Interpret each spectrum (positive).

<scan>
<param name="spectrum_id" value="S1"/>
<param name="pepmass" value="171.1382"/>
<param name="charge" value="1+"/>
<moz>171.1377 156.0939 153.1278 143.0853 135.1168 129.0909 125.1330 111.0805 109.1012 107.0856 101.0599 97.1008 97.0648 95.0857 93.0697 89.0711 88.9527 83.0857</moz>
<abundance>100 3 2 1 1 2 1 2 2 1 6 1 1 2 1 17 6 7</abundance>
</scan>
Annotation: Fragments with one fitting formula: 153.1278 C10H17O+, 129.0909 C7H13O2+, 125.1330 C9H17+, 111.0805 C7H11O+, 109.1012 C8H13+, 101.0599 C5H9O2+, 97.1008 C7H13+, 97.0648 C6H9O+, 95.0857 C7H11+, 83.0857 C6H11+. Retention 8.7 min.

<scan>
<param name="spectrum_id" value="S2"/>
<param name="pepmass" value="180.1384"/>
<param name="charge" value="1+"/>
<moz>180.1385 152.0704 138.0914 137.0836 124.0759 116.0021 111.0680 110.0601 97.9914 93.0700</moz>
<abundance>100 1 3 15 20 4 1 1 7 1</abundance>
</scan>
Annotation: Fragments with one fitting formula: 138.0914 C8H12NO+, 124.0759 C7H10NO+, 110.0601 C6H8NO+. Retention 8.7 min.

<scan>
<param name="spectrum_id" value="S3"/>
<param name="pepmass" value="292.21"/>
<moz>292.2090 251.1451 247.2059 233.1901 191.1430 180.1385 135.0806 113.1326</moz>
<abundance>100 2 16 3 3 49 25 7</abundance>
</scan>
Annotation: Fragments with one fitting formula: 113.1326 C8H17+. Retention 8.7 min.

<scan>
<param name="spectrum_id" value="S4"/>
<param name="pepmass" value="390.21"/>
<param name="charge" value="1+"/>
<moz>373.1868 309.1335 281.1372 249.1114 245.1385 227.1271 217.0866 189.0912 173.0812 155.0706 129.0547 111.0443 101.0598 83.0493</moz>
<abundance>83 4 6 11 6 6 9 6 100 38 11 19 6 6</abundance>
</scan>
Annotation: Fragments with one fitting formula: 173.0812 C8H13O4+, 155.0706 C8H11O3+, 129.0547 C6H9O3+, 111.0443 C6H7O2+, 101.0598 C5H9O2+, 83.0493 C5H7O+. Retention 8.7 min.

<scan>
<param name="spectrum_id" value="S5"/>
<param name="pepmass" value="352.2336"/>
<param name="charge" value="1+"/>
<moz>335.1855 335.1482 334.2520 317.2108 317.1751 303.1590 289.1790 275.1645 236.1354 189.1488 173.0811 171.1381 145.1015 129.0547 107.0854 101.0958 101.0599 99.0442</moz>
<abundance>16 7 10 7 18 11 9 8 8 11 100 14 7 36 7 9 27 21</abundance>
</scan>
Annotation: Fragments with one fitting formula: 171.1381 C10H19O2+, 145.1015 C11H13+, 129.0547 C6H9O3+, 107.0854 C8H11+, 101.0958 C6H13O+, 101.0599 C5H9O2+, 99.0442 C5H7O2+. Retention 8.7 min.

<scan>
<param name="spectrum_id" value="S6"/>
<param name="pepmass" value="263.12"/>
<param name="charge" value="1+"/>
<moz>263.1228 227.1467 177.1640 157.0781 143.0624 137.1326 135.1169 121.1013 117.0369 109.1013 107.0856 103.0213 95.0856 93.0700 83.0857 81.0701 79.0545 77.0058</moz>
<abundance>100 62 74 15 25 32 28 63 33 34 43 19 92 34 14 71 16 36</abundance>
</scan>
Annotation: Fragments with one fitting formula: 137.1326 C10H17+, 135.1169 C10H15+, 121.1013 C9H13+, 109.1013 C8H13+, 107.0856 C8H11+, 95.0856 C7H11+, 93.0700 C7H9+, 83.0857 C6H11+, 81.0701 C6H9+, 79.0545 C6H7+. Retention 8.8 min.

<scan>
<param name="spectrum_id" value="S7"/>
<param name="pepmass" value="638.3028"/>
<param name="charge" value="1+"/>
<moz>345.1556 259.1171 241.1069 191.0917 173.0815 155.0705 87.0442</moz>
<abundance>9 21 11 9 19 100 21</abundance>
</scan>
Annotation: Fragments with one fitting formula: 173.0815 C8H13O4+, 155.0705 C8H11O3+, 87.0442 C4H7O2+. Retention 8.8 min.

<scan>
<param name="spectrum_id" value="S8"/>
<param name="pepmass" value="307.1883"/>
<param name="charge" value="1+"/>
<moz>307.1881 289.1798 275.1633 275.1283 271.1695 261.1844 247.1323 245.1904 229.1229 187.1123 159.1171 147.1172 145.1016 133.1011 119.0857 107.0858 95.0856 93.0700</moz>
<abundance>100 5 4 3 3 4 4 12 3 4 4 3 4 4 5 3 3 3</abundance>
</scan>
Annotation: Fragments with one fitting formula: 107.0858 C8H11+, 95.0856 C7H11+, 93.0700 C7H9+. Retention 8.9 min.

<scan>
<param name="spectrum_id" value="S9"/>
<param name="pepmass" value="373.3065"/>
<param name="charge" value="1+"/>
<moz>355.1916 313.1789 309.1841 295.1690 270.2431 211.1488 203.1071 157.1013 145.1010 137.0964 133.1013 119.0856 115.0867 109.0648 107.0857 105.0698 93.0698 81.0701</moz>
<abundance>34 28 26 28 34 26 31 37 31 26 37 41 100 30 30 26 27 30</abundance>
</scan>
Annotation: Fragments with one fitting formula: 157.1013 C12H13+, 145.1010 C11H13+, 137.0964 C9H13O+, 133.1013 C10H13+, 119.0856 C9H11+, 115.0867 C5H11N2O+, 109.0648 C7H9O+, 107.0857 C8H11+, 105.0698 C8H9+, 93.0698 C7H9+, 81.0701 C6H9+. Retention 8.9 min.

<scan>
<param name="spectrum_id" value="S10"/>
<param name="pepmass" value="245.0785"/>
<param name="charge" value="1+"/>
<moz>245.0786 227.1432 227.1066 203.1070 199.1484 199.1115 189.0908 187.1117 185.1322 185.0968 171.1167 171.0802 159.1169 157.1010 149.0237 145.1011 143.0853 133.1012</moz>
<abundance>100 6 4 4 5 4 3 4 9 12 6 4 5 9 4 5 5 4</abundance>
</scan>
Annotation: Fragments with one fitting formula: 145.1011 C11H13+, 143.0853 C11H11+, 133.1012 C10H13+. Retention 8.9 min.

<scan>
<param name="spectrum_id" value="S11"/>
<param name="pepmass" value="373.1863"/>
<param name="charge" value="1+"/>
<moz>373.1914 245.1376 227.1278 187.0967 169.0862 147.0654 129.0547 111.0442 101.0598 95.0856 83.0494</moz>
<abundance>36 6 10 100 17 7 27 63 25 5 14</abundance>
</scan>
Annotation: The ion at 187.0967 would be the monomer if this is a proton-bound dimer. Fragments with one fitting formula: 147.0654 C6H11O4+, 129.0547 C6H9O3+, 111.0442 C6H7O2+, 101.0598 C5H9O2+, 83.0494 C5H7O+. Retention 9.0 min.

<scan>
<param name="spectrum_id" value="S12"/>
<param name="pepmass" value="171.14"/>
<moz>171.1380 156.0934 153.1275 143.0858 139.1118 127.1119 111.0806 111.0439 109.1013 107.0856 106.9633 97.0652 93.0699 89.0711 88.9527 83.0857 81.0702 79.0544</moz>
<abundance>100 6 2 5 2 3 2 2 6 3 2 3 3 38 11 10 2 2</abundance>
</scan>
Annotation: Fragments with one fitting formula: 153.1275 C10H17O+, 139.1118 C9H15O+, 127.1119 C8H15O+, 111.0806 C7H11O+, 109.1013 C8H13+, 97.0652 C6H9O+, 83.0857 C6H11+. Retention 9.0 min.

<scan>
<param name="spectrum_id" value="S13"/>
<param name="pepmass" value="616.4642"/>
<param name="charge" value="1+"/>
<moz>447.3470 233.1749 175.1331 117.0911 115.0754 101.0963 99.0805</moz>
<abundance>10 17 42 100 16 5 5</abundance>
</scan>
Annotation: Fragments with one fitting formula: 117.0911 C6H13O2+, 115.0754 C6H11O2+. Retention 9.1 min.

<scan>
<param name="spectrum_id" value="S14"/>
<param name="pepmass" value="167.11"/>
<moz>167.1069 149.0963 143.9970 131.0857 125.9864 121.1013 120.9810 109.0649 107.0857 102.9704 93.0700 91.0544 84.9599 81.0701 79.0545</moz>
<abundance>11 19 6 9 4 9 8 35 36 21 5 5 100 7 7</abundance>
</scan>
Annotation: No confident match or formula. Retention 9.1 min.

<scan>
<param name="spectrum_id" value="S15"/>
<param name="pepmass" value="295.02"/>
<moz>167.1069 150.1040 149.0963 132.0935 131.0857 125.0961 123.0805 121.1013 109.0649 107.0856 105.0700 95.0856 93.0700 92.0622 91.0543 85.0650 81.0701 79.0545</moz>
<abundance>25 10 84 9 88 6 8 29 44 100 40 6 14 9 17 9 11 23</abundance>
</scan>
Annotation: Fragments with one fitting formula: 109.0649 C7H9O+, 93.0700 C7H9+, 91.0543 C7H7+, 85.0650 C5H9O+, 81.0701 C6H9+, 79.0545 C6H7+. Retention 9.1 min.

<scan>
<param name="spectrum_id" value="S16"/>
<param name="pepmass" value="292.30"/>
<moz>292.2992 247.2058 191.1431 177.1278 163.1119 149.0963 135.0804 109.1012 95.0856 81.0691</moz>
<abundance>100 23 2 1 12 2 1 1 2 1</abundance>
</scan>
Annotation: Fragments with one fitting formula: 109.1012 C8H13+, 95.0856 C7H11+. Retention 9.2 min.

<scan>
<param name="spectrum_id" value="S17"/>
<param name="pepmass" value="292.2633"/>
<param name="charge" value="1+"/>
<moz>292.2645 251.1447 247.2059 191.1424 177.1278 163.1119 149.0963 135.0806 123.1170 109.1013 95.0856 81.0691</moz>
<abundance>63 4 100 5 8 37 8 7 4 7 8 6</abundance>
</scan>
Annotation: Fragments with one fitting formula: 163.1119 C11H15O+, 149.0963 C10H13O+, 135.0806 C9H11O+, 109.1013 C8H13+, 95.0856 C7H11+. Retention 9.2 min.

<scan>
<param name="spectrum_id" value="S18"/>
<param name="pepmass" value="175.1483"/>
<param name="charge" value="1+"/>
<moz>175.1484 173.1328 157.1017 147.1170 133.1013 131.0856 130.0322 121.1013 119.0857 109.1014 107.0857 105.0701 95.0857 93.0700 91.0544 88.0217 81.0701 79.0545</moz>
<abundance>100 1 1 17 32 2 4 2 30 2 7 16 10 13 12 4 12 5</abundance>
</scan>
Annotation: Fragments with one fitting formula: 147.1170 C11H15+, 133.1013 C10H13+, 131.0856 C10H11+, 121.1013 C9H13+, 119.0857 C9H11+, 109.1014 C8H13+, 107.0857 C8H11+, 105.0701 C8H9+, 95.0857 C7H11+, 93.0700 C7H9+, 91.0544 C7H7+, 81.0701 C6H9+, 79.0545 C6H7+. Retention 9.3 min.

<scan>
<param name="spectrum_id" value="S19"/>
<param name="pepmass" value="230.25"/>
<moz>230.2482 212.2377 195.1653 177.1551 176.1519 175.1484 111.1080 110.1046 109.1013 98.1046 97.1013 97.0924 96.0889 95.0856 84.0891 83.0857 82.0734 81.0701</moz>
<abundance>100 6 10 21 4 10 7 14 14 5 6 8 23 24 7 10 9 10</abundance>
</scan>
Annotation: No confident match or formula. Retention 9.3 min.

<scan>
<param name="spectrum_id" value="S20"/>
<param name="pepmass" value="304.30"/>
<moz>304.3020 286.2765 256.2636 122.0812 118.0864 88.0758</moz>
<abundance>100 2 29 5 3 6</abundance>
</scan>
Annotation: Fragments with one fitting formula: 88.0758 C4H10NO+. Retention 9.3 min.

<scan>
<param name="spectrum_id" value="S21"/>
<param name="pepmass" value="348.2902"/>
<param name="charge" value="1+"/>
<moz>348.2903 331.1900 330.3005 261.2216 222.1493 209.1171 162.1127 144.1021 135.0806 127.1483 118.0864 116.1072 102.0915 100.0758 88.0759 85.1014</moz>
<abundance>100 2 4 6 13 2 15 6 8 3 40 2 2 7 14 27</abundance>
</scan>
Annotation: Fragments with one fitting formula: 144.1021 C7H14NO2+, 135.0806 C9H11O+, 127.1483 C9H19+, 118.0864 C5H12NO2+, 102.0915 C5H12NO+, 100.0758 C5H10NO+, 88.0759 C4H10NO+, 85.1014 C6H13+. Retention 9.4 min.

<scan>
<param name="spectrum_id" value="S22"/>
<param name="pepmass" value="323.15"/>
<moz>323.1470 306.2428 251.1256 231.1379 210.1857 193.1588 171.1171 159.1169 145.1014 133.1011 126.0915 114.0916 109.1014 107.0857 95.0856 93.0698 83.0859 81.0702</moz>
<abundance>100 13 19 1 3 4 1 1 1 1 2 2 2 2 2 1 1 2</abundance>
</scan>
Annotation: Fragments with one fitting formula: 171.1171 C13H15+, 159.1169 C12H15+, 145.1014 C11H13+, 133.1011 C10H13+, 126.0915 C7H12NO+, 114.0916 C6H12NO+, 109.1014 C8H13+, 107.0857 C8H11+, 95.0856 C7H11+, 93.0698 C7H9+, 83.0859 C6H11+, 81.0702 C6H9+. Retention 9.4 min.

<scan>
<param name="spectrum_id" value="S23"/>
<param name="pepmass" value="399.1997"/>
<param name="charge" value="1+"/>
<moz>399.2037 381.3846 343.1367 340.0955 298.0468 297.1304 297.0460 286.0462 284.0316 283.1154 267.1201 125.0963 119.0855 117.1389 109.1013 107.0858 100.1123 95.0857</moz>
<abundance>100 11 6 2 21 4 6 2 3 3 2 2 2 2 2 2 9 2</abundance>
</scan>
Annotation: Fragments with one fitting formula: 125.0963 C8H13O+, 119.0855 C9H11+, 117.1389 C6H17N2+, 109.1013 C8H13+, 107.0858 C8H11+, 100.1123 C6H14N+, 95.0857 C7H11+. Retention 9.4 min.

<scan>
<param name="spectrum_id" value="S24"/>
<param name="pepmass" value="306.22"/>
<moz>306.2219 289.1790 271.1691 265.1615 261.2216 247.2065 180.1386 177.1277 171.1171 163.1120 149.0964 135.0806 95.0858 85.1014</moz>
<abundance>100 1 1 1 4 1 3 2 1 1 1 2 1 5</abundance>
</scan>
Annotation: Fragments with one fitting formula: 171.1171 C13H15+, 95.0858 C7H11+, 85.1014 C6H13+. Retention 9.4 min.

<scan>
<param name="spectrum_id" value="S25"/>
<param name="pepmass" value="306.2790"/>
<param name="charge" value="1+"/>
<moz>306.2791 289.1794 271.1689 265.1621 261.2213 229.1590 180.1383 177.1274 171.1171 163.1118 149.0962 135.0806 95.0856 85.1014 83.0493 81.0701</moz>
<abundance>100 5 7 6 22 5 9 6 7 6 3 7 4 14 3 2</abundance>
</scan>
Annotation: Fragments with one fitting formula: 163.1118 C11H15O+, 149.0962 C10H13O+, 135.0806 C9H11O+, 95.0856 C7H11+, 85.1014 C6H13+, 83.0493 C5H7O+, 81.0701 C6H9+. Retention 9.4 min.

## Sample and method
Source given for the study: environmental samples
MS platform: Q Exactive
Extract: solid-phase extraction (PPL)
Setting: coral reef, Moorea
Material: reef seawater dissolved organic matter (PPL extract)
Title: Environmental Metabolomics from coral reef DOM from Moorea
